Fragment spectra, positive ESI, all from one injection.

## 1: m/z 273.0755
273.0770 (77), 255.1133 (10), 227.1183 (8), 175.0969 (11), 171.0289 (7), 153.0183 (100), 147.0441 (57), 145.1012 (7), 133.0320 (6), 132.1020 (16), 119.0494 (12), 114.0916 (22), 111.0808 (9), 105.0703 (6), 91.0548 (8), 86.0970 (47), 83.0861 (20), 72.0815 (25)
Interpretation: By mass alone: 132.1020 C6H14NO2+, 114.0916 C6H12NO+, 111.0808 C7H11O+, 105.0703 C8H9+, 91.0548 C7H7+, 86.0970 C5H12N+, 83.0861 C6H11+, 72.0815 C4H10N+. RT = 9.1 min

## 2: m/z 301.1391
301.1407 (13, precursor), 255.1344 (39, C12H19N2O4+ (CH2O2 lost)), 213.1234 (48, C10H17N2O3+ (C3H4O3 lost)), 195.1130 (17, C10H15N2O2+), 169.0861 (24, C9H13O3+), 158.1176 (32, C8H16NO2+), 151.0754 (17, C9H11O2+), 141.1274 (11, C9H17O+), 140.1070 (49, C8H14NO+), 131.0687 (60), 130.0652 (62, C9H8N+), 126.0915 (31, C7H12NO+), 116.0710 (11, C5H10NO2+), 112.1124 (26, C7H14N+), 95.0860 (11, C7H11+), 86.0970 (26, C5H12N+), 84.0813 (100, C5H10N+), 70.0658 (13, C4H8N+)
Interpretation: Tentative composition C13H21N2O6+. RT = 9.3 min

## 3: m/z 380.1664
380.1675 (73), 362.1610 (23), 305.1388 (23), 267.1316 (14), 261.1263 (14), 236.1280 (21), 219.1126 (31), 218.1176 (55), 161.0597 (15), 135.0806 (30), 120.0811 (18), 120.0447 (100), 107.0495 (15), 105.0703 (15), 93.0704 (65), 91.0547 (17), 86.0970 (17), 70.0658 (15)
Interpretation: By mass alone: 135.0806 C9H11O+, 120.0811 C8H10N+, 107.0495 C7H7O+, 105.0703 C8H9+, 93.0704 C7H9+, 91.0547 C7H7+, 86.0970 C5H12N+, 70.0658 C4H8N+. RT = 9.3 min

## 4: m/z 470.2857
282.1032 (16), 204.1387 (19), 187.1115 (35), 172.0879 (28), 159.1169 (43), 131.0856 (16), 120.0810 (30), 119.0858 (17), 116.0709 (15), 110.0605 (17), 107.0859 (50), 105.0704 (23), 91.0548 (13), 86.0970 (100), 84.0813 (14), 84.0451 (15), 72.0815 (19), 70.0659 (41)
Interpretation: By mass alone: 159.1169 C12H15+, 131.0856 C10H11+, 120.0810 C8H10N+, 119.0858 C9H11+, 116.0709 C5H10NO2+, 110.0605 C6H8NO+, 107.0859 C8H11+, 105.0704 C8H9+, 91.0548 C7H7+, 86.0970 C5H12N+, 84.0813 C5H10N+, 84.0451 C4H6NO+, 72.0815 C4H10N+, 70.0659 C4H8N+. Ranked ion formulas (unconfirmed): C23H40N3O7+ 0.42. RT = 9.8 min

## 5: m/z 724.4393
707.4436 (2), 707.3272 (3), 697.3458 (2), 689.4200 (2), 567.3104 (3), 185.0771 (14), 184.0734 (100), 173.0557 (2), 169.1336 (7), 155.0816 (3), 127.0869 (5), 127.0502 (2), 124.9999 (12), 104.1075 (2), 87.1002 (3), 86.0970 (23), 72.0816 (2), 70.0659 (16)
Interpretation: By mass alone: 169.1336 C9H17N2O+, 86.0970 C5H12N+, 70.0659 C4H8N+. RT = 9.8 min

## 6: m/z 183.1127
167.1064 (27), 157.1013 (88), 151.0698 (40), 143.0856 (100), 142.0777 (24), 139.1119 (41), 129.0701 (59), 121.1015 (64), 117.0702 (28), 107.0860 (44, C8H11+ (CH4N2O2 lost)), 97.1017 (24, C7H13+ (C2H2N2O2 lost)), 97.0653 (25, C6H9O+ (C3H6N2O lost)), 95.0861 (39, C7H11+ (C2H4N2O2 lost)), 93.0704 (62, C7H9+ (C2H6N2O2 lost)), 86.0970 (40, C5H12N+ (C4H3NO2 lost)), 81.0705 (40, C6H9+), 79.0549 (43, C6H7+), 70.0658 (43, C4H8N+)
Interpretation: Tentative composition C9H15N2O2+. RT = 9.9 min

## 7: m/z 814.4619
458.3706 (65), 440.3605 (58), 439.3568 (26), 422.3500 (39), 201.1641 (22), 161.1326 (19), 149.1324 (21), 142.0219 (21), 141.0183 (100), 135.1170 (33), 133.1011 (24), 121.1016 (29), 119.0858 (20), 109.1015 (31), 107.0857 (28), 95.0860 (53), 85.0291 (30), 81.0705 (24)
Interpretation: By mass alone: 161.1326 C12H17+, 149.1324 C11H17+, 135.1170 C10H15+, 133.1011 C10H13+, 121.1016 C9H13+, 119.0858 C9H11+, 109.1015 C8H13+, 107.0857 C8H11+, 95.0860 C7H11+, 85.0291 C4H5O2+, 81.0705 C6H9+. RT = 9.9 min

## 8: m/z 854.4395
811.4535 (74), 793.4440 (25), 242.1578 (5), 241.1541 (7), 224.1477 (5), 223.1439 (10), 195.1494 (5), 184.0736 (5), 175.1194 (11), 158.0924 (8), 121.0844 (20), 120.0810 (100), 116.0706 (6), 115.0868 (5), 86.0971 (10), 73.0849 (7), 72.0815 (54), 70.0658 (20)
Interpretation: By mass alone: 158.0924 C6H12N3O2+, 120.0810 C8H10N+, 116.0706 C5H10NO2+, 115.0868 C5H11N2O+, 86.0971 C5H12N+, 72.0815 C4H10N+, 70.0658 C4H8N+. RT = 10.0 min

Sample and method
Instrument: Q Exactive
Medium: SY
Extract: methanol
Run type: medium control
Data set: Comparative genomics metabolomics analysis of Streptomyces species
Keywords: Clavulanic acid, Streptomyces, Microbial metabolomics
